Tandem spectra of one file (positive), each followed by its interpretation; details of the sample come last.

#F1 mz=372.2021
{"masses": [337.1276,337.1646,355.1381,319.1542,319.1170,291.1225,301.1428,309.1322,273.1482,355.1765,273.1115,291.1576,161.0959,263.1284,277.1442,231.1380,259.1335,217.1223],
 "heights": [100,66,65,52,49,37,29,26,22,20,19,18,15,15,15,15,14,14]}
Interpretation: C18H30NO7+; most likely C18H26O7 as [M+NH4]+. No structure assigned. (p = 0.91). Retention 4.3 min.
Structure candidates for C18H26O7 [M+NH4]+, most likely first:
- CCOC(=O)CCC12CCC3C(C)CCC4CC(=O)OC(O1)C43OO2: 14%
- other: 86%
Fragment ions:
- 161.0959 C11H13O+
- 231.1380 C15H19O2+
- 259.1335 C16H19O3+
- 263.1284 C15H19O4+
- 273.1115 C16H17O4+ (loss of C2H13NO3)
- 273.1482 C17H21O3+ (loss of CH9NO4)
- 277.1442 C16H21O4+ (loss of C2H9NO3)
- 291.1225 C16H19O5+ (loss of C2H11NO2)
- 301.1428 C18H21O4+ (loss of H9NO3)
- 309.1322 C16H21O6+ (loss of C2H9NO)
- 319.1542 C18H23O5+ (loss of 2 H2O + NH3)
- 337.1646 C18H25O6+ (loss of H2O + NH3)
- 355.1765 C18H27O7+ (loss of NH3)

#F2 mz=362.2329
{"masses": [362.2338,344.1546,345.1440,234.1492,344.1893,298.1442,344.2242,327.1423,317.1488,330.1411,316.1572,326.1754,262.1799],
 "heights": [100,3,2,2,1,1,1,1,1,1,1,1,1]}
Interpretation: Ion formula probably C21H32NO4+. Retention 4.4 min.

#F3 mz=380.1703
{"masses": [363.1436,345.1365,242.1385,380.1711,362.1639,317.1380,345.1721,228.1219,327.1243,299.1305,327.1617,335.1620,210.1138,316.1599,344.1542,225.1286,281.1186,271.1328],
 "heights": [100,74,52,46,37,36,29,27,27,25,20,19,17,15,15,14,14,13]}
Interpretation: The ion is C19H26NO7+. Retention 4.4 min.

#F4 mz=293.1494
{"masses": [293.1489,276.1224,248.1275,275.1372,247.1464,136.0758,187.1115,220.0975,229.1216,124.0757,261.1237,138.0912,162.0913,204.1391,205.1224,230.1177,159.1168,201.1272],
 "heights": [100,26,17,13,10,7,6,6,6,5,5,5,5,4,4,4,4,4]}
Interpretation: C15H21N2O4+; most likely C15H20N2O4 as [M+H]+. No structure assigned. (p = 0.74). Retention 4.4 min.
Structure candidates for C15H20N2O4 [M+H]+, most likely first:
- Bripiodionen, CC(C)C1OC(=C2C(=O)C(CC(N)=O)N=C2O)C=CC1C: 17%
- Epiderstatin, CC1CC(C)C(O)=NC1=CC(=O)CC1CC(=O)N=C(O)C1: 9%
- other: 74%
Fragment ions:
- 124.0757 C7H10NO+
- 136.0758 C8H10NO+
- 138.0912 C8H12NO+
- 159.1168 C12H15+
- 162.0913 C10H12NO+
- 187.1115 C13H15O+
- 201.1272 C14H17O+ (loss of CH4N2O3)
- 204.1391 C13H18NO+ (loss of C2H3NO3)
- 205.1224 C13H17O2+ (loss of C2H4N2O2)
- 220.0975 C12H14NO3+ (loss of C3H7NO)
- 230.1177 C14H16NO2+ (loss of CH5NO2)
- 248.1275 C14H18NO3+ (loss of CH3NO)
- 261.1237 C14H17N2O3+ (loss of CH4O)
- 276.1224 C15H18NO4+ (loss of NH3)
- 293.1489 C15H21N2O4+ (precursor)

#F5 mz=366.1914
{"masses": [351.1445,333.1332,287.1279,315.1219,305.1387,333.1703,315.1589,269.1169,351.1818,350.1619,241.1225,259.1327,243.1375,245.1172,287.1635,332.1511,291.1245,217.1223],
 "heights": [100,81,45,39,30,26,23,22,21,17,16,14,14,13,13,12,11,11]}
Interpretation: C19H28NO6+; most likely C19H24O6 as [M+NH4]+. No structure assigned. Retention 4.4 min.

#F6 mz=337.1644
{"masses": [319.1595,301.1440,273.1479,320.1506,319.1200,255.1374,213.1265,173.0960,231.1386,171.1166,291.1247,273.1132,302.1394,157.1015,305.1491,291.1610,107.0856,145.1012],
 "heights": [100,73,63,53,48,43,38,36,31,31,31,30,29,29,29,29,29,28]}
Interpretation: Losses from the precursor: 2 H2O to 301.1440, CH2O2 + H2O to 273.1479, C6H12O6 to 157.1015. Low-mass fragments fit 171.1166 C13H15+, 157.1015 C12H13+, 145.1012 C11H13+, 107.0856 C8H11+. Retention 4.5 min.

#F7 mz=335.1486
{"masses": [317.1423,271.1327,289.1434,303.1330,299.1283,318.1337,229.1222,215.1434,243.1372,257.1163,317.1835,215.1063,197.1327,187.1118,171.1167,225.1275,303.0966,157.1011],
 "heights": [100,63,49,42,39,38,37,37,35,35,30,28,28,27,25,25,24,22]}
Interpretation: Losses from the precursor: 2 H2O to 299.1283, CH2O2 to 289.1434, CH2O2 + H2O to 271.1327. Low-mass fragments fit 171.1167 C13H15+, 157.1011 C12H13+. Retention 4.5 min.

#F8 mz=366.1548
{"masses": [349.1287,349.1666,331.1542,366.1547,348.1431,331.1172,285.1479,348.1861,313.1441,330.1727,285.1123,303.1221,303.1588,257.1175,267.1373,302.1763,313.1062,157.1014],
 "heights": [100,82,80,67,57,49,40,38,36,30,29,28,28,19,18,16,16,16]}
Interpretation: The ion is C18H24NO7+. Retention 4.5 min.

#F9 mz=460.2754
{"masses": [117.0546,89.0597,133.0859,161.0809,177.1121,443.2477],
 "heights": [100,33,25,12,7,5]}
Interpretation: Likely COC(=O)COCCOCCOCCOCCOCCOCCOCCOCCO (C19H38O11, [M+NH4]+). Likely class: Carboxylic acids and derivatives. (p = 0.74). Retention 4.6 min.
Structure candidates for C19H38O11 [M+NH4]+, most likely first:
- COC(=O)COCCOCCOCCOCCOCCOCCOCCOCCO: 74%
- O=C(O)CCOCCOCCOCCOCCOCCOCCOCCOCCO: 5%
- other: 21%
Fragment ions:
- 89.0597 C4H9O2+
- 117.0546 C5H9O3+
- 133.0859 C6H13O3+
- 161.0809 C7H13O4+
- 177.1121 C8H17O4+
- 443.2477 C19H39O11+ (loss of NH3)

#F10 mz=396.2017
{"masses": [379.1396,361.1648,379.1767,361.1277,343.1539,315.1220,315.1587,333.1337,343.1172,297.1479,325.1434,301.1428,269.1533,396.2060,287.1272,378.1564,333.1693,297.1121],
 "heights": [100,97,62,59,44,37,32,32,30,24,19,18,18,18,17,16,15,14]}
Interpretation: C20H30NO7+; most likely C20H26O7 as [M+NH4]+. No structure assigned. (p = 0.98). Retention 4.6 min.
Fragment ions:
- 269.1533 C18H21O2+
- 287.1272 C17H19O4+
- 297.1121 C18H17O4+ (loss of C2H13NO3)
- 297.1479 C19H21O3+ (loss of CH9NO4)
- 301.1428 C18H21O4+ (loss of C2H9NO3)
- 315.1220 C18H19O5+ (loss of C2H11NO2)
- 315.1587 C19H23O4+ (loss of CH7NO3)
- 325.1434 C20H21O4+ (loss of H9NO3)
- 333.1337 C18H21O6+ (loss of C2H9NO)
- 333.1693 C19H25O5+ (loss of CH5NO2)
- 343.1539 C20H23O5+ (loss of 2 H2O + NH3)
- 361.1648 C20H25O6+ (loss of H2O + NH3)
- 379.1767 C20H27O7+ (loss of NH3)
- 396.2060 C20H30NO7+ (precursor)

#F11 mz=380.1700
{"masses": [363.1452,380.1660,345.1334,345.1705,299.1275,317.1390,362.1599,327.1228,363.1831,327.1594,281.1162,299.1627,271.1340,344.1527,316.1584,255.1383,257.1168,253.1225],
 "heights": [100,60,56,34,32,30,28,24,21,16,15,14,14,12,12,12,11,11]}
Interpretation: Losses from the precursor: H2O to 362.1599, H2O + NH3 to 345.1334. Retention 4.7 min.

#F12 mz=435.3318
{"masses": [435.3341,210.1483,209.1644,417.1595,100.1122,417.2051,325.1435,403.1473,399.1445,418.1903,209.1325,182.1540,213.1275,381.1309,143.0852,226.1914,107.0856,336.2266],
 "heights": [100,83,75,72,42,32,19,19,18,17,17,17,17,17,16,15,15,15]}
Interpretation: Ion formula probably C24H43N4O3+. A better scan would help confirm this. (p = 0.77). Retention 4.7 min.
Fragment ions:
- 100.1122 C6H14N+
- 107.0856 C8H11+
- 143.0852 C11H11+
- 182.1540 C11H20NO+
- 209.1325 C16H17+
- 209.1644 C12H21N2O+
- 210.1483 C12H20NO2+
- 213.1275 C15H17O+
- 226.1914 C12H24N3O+
- 336.2266 C18H30N3O3+ (loss of C6H13N)
- 435.3341 C24H43N4O3+ (precursor)

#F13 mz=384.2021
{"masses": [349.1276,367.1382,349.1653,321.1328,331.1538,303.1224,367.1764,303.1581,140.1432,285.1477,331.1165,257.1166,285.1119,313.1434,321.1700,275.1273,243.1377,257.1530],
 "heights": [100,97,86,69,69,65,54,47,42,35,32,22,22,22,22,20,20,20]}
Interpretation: The ion is C19H30NO7+. (p = 1.00). Retention 4.8 min.
Fragment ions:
- 243.1377 C16H19O2+
- 257.1166 C16H17O3+
- 257.1530 C17H21O2+
- 275.1273 C16H19O4+
- 285.1119 C17H17O4+ (loss of C2H13NO3)
- 285.1477 C18H21O3+ (loss of CH9NO4)
- 303.1224 C17H19O5+ (loss of C2H11NO2)
- 303.1581 C18H23O4+ (loss of CH7NO3)
- 313.1434 C19H21O4+ (loss of H9NO3)
- 321.1328 C17H21O6+ (loss of C2H9NO)
- 321.1700 C18H25O5+ (loss of CH5NO2)
- 331.1538 C19H23O5+ (loss of 2 H2O + NH3)
- 349.1653 C19H25O6+ (loss of H2O + NH3)
- 367.1764 C19H27O7+ (loss of NH3)

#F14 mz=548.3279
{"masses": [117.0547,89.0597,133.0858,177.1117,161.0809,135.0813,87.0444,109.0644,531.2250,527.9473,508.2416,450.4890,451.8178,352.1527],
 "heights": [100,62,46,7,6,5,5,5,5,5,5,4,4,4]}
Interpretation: Likely COC(=O)COCCOCCOCCOCCOCCOCCOCCOCCOCCOCCO (C23H46O13, [M+NH4]+). Likely class: Carboxylic acids and derivatives. (p = 0.72). Retention 5.0 min.
Structure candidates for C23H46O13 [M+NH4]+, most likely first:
- COC(=O)COCCOCCOCCOCCOCCOCCOCCOCCOCCOCCO: 72%
- O=C(O)CCOCCOCCOCCOCCOCCOCCOCCOCCOCCOCCO: 4%
- other: 24%
Fragment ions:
- 87.0444 C4H7O2+
- 89.0597 C4H9O2+
- 109.0644 C7H9O+
- 117.0547 C5H9O3+
- 133.0858 C6H13O3+
- 135.0813 C9H11O+
- 161.0809 C7H13O4+
- 177.1117 C8H17O4+

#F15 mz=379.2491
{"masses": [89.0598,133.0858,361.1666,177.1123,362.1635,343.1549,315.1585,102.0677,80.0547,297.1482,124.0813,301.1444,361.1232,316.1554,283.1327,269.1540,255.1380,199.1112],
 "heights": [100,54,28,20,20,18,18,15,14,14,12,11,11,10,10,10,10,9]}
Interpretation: Ion formula probably C22H35O5+. (p = 0.76). Retention 5.0 min.
Fragment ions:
- 199.1112 C14H15O+

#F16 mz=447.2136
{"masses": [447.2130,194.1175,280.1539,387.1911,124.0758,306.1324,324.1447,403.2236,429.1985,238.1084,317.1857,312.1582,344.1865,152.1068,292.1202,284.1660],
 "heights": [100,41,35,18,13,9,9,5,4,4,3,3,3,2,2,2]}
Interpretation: Ion formula probably C23H31N2O7+. (p = 0.57). Retention 5.1 min.
Fragment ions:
- 124.0758 C7H10NO+
- 152.1068 C9H14NO+
- 194.1175 C11H16NO2+
- 238.1084 C12H16NO4+
- 280.1539 C15H22NO4+
- 306.1324 C16H20NO5+
- 312.1582 C19H22NO3+
- 317.1857 C18H25N2O3+
- 324.1447 C16H22NO6+
- 344.1865 C20H26NO4+
- 387.1911 C21H27N2O5+ (loss of C2H4O2)
- 403.2236 C22H31N2O5+ (loss of CO2)
- 447.2130 C23H31N2O7+ (precursor)

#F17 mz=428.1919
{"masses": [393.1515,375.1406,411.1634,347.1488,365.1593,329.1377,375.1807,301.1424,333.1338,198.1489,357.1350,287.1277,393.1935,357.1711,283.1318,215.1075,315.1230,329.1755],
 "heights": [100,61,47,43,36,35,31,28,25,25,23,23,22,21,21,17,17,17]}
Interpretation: The ion is C20H30NO9+. (p = 1.00). Retention 5.1 min.
Fragment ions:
- 198.1489 C11H20NO2+
- 215.1075 C14H15O2+
- 283.1318 C18H19O3+
- 287.1277 C17H19O4+
- 301.1424 C18H21O4+
- 315.1230 C18H19O5+
- 329.1377 C19H21O5+ (loss of CH9NO4)
- 333.1338 C18H21O6+ (loss of C2H9NO3)
- 347.1488 C19H23O6+ (loss of CH7NO3)
- 365.1593 C19H25O7+ (loss of CH5NO2)
- 411.1634 C20H27O9+ (loss of NH3)

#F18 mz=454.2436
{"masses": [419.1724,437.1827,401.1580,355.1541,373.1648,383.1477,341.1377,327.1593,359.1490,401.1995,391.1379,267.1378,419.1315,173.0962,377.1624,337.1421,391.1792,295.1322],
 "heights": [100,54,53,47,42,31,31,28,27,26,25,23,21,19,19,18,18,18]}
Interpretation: C23H36NO8+; most likely C23H32O8 as [M+NH4]+. No structure assigned. Retention 5.1 min.

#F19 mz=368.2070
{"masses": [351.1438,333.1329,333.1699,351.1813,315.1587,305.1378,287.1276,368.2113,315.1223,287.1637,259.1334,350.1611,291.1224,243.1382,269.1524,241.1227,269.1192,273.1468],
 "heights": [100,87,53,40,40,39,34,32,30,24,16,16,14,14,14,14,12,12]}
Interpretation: C19H30NO6+; most likely C19H26O6 as [M+NH4]+. No structure assigned. (p = 0.95). Retention 5.2 min.
Fragment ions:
- 241.1227 C16H17O2+
- 243.1382 C16H19O2+
- 259.1334 C16H19O3+
- 269.1524 C18H21O2+ (loss of CH9NO4)
- 287.1276 C17H19O4+ (loss of C2H11NO2)
- 287.1637 C18H23O3+ (loss of CH7NO3)
- 291.1224 C16H19O5+ (loss of C3H11NO)
- 305.1378 C17H21O5+ (loss of C2H9NO)
- 315.1587 C19H23O4+ (loss of 2 H2O + NH3)
- 333.1699 C19H25O5+ (loss of H2O + NH3)
- 351.1813 C19H27O6+ (loss of NH3)

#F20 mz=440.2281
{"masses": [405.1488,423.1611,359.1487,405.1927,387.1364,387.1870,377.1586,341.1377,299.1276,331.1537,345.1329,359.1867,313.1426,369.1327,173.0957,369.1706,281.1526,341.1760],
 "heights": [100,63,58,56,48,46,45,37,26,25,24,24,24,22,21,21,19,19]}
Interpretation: The ion is C22H34NO8+. (p = 0.99). Retention 5.2 min.
Fragment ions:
- 173.0957 C12H13O+
- 281.1526 C19H21O2+
- 313.1426 C19H21O4+
- 331.1537 C19H23O5+
- 341.1377 C20H21O5+ (loss of C2H13NO3)
- 341.1760 C21H25O4+ (loss of CH9NO4)
- 345.1329 C19H21O6+ (loss of C3H13NO2)
- 359.1487 C20H23O6+ (loss of C2H11NO2)
- 359.1867 C21H27O5+ (loss of CH7NO3)
- 369.1706 C22H25O5+ (loss of H9NO3)
- 377.1586 C20H25O7+ (loss of C2H9NO)
- 387.1870 C18H29NO8+•

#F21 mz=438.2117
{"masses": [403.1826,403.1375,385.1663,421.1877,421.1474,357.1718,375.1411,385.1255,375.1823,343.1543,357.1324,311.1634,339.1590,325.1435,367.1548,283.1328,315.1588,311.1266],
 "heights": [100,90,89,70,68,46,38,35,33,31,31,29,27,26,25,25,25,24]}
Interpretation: C22H32NO8+; most likely C22H28O8 as [M+NH4]+. No structure assigned. Retention 5.2 min.

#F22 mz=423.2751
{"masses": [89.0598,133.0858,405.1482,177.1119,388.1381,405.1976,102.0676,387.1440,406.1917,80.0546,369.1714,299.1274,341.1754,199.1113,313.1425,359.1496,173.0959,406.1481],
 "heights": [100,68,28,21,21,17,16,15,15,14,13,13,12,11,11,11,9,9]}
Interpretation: Low-mass fragments fit 133.0858 C6H13O3+, 89.0598 C4H9O2+. Commonly read as 133.0858 (polyethylene glycol unit), 89.0598 (polyethylene glycol unit), though other structures fit. Formula candidates: C24H39O6+ 0.16. Retention 5.2 min.

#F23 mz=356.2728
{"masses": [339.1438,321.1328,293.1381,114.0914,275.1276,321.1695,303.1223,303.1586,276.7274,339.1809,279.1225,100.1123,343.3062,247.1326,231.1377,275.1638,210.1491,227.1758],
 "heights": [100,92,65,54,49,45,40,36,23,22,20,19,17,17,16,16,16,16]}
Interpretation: Low-mass fragments fit 114.0914 C6H12NO+, 100.1123 C6H14N+. Retention 5.3 min.

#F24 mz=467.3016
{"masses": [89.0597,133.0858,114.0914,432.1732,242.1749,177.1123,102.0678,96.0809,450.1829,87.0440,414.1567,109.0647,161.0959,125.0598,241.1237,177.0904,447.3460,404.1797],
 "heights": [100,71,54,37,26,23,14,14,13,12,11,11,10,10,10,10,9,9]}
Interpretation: Low-mass fragments fit 133.0858 C6H13O3+, 125.0598 C7H9O2+, 114.0914 C6H12NO+, 109.0647 C7H9O+, 96.0809 C6H10N+, 89.0597 C4H9O2+, 87.0440 C4H7O2+. Commonly read as 133.0858 (polyethylene glycol unit), 89.0597 (polyethylene glycol unit), though other structures fit. Retention 5.4 min.

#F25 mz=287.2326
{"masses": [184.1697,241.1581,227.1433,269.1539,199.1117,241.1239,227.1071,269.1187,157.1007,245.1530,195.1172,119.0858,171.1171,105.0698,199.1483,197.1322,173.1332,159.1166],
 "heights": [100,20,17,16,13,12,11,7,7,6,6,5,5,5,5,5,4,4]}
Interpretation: Formula candidates: C15H31N2O3+ 0.17. Retention 5.5 min.

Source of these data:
Source given for the study: environmental samples
Acquired on: Q Exactive
Study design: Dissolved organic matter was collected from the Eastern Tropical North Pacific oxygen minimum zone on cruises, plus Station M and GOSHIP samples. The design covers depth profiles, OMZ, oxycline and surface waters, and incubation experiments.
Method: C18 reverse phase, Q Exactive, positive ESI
Extract: solid phase extraction (PPL), methanol
Material: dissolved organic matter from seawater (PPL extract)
Data set: Lab ETNP 2017 and 2018
Keywords: DOM, marine metabolomes
